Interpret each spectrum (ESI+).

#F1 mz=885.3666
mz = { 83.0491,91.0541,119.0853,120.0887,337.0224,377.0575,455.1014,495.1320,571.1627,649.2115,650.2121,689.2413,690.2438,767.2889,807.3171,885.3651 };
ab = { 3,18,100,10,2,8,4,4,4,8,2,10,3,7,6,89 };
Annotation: Best ion formula, uncertain: C53H59O8P2+. A better scan would help confirm this. Retention time: 17.8 min.
Assigned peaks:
885.3651 = C53H59O8P2+ precursor
807.3171 = C47H53O8P2+ (loss of C6H6)
119.0853 = C9H11+
91.0541 = C7H7+
Candidates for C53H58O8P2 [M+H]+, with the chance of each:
CC(C)(c1ccccc1)c1ccc(OP2(=O)OCC3(CO2)COP(=O)(Oc2ccc(C(C)(C)c4ccccc4)cc2C(C)(C)c2ccccc2)OC3)c(C(C)(C)c2ccccc2)c1 0.36
none of these 0.64

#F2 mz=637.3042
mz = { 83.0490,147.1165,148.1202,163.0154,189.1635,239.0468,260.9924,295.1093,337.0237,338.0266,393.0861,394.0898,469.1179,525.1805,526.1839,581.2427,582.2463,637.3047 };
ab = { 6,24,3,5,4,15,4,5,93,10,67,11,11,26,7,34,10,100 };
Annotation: Best ion formula, uncertain: C33H51O8P2+. Retention time: 15.6 min.
Assigned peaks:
637.3047 = C33H51O8P2+ precursor
581.2427 = C29H43O8P2+ (loss of C4H8)
525.1805 = C25H35O8P2+ (loss of C8H16)
469.1179 = C21H27O8P2+ (loss of C12H24)
393.0861 = C15H23O8P2+
239.0468 = C11H12O4P+
189.1635 = C14H21+
163.0154 = C5H8O4P+
147.1165 = C11H15+
83.0490 = C5H7O+
Candidates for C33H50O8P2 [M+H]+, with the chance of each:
CC(C)(C)c1ccc(OP2(=O)OCC3(CO2)COP(=O)(Oc2ccc(C(C)(C)C)cc2C(C)(C)C)OC3)c(C(C)(C)C)c1 0.47
none of these 0.53

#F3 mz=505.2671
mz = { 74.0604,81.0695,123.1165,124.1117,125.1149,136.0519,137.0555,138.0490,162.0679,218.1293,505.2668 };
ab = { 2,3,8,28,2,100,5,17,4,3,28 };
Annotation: Low-mass fragments fit 124.1117 C8H14N+, 123.1165 C9H15+. Retention time: 14.8 min.

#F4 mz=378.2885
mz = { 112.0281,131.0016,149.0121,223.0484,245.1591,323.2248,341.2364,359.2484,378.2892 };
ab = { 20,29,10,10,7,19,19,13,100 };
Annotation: Best ion formula, uncertain: C23H41NOP+. May be an in-source fragment. Some main peaks are unassigned, so the spectrum may be mixed. Retention time: 16.2 min.

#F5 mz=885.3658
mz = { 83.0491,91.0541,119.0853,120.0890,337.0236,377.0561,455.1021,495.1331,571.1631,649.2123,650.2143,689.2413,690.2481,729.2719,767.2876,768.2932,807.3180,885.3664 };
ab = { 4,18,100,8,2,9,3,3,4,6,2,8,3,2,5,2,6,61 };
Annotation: Tentatively CC(C)(c1ccccc1)c1ccc(OP2(=O)OCC3(CO2)COP(=O)(Oc2ccc(C(C)(C)c4ccccc4)cc2C(C)(C)c2ccccc2)OC3)c(C(C)(C)c2ccccc2)c1 (C53H58O8P2, [M+H]+). A better scan would help confirm this. Retention time: 17.8 min.
Assigned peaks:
885.3664 = C53H59O8P2+ precursor
807.3180 = C47H53O8P2+ (loss of C6H6)
119.0853 = C9H11+
91.0541 = C7H7+
Candidates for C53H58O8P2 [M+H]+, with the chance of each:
CC(C)(c1ccccc1)c1ccc(OP2(=O)OCC3(CO2)COP(=O)(Oc2ccc(C(C)(C)c4ccccc4)cc2C(C)(C)c2ccccc2)OC3)c(C(C)(C)c2ccccc2)c1 0.52
none of these 0.48

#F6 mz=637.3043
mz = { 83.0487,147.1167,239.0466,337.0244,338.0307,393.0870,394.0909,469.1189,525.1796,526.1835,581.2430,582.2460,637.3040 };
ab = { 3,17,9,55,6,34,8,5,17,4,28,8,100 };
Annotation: Best ion formula, uncertain: C33H51O8P2+. Retention time: 15.6 min.
Assigned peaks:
637.3040 = C33H51O8P2+ precursor
581.2430 = C29H43O8P2+ (loss of C4H8)
525.1796 = C25H35O8P2+ (loss of C8H16)
469.1189 = C21H27O8P2+ (loss of C12H24)
393.0870 = C15H23O8P2+
239.0466 = C11H12O4P+
147.1167 = C11H15+
83.0487 = C5H7O+
Candidates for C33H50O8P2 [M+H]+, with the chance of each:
CC(C)(C)c1ccc(OP2(=O)OCC3(CO2)COP(=O)(Oc2ccc(C(C)(C)C)cc2C(C)(C)C)OC3)c(C(C)(C)C)c1 0.47
none of these 0.53

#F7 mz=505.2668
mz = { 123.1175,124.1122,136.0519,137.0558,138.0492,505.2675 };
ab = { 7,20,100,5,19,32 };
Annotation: Low-mass fragments fit 124.1122 C8H14N+, 123.1175 C9H15+. Retention time: 14.8 min.

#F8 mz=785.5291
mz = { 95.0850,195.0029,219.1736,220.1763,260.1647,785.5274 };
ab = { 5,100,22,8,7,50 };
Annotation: Best ion formula, uncertain: C41H79NaO10P+. Retention time: 18.7 min.
Assigned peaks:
785.5274 = C41H79NaO10P+ precursor
219.1736 = C15H23O+
195.0029 = C3H9NaO6P+
95.0850 = C7H11+

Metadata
Species: Burkholderia
Instrument: impact
Extract: ethyl acetate
Medium: LB
Time: 48 h
Strain: Burkholderia cenocepacia J2315
Project: Burkholderia trimethoprim LB
